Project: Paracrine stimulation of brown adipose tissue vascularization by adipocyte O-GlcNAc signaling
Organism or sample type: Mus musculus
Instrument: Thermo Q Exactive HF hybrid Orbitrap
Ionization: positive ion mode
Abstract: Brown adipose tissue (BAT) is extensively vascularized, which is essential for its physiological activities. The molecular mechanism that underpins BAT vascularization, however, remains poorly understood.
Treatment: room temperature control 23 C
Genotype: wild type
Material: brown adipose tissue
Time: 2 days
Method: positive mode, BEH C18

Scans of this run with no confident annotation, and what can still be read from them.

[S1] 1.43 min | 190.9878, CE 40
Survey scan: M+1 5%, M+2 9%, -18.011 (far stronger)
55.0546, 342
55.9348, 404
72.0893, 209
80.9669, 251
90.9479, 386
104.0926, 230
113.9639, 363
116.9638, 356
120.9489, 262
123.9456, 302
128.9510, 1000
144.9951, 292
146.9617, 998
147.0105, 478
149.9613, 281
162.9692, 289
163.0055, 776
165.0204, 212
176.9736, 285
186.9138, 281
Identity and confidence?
Likely inorganic or metal-containing ion.

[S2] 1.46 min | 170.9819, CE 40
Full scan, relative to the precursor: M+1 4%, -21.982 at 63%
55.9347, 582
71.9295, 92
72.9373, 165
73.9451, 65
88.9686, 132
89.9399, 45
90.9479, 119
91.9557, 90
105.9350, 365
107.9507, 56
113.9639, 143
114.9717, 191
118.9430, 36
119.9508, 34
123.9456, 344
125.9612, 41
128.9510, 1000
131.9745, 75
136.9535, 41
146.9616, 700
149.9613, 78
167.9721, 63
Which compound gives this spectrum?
Likely inorganic or metal-containing ion.

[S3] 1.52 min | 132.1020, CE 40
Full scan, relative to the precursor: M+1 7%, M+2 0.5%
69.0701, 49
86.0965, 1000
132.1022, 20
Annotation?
[M+H]+ of C6H13NO2; a weak lead is Isoleucine, CCC(C)C(N)C(=O)O or something close to it.
Peak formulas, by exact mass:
69.0701: C5H9+ (CH5NO2 lost)
86.0965: C5H12N+ (CH2O2 lost)
132.1022: C6H14NO2+ (precursor)
Chance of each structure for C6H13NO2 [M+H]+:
Isoleucine, CCC(C)C(N)C(=O)O (0.53)
Leucine, CC(C)CC(N)C(=O)O (0.09)
Norleucine, CCCCC(N)C(=O)O (0.03)
not listed (0.35)
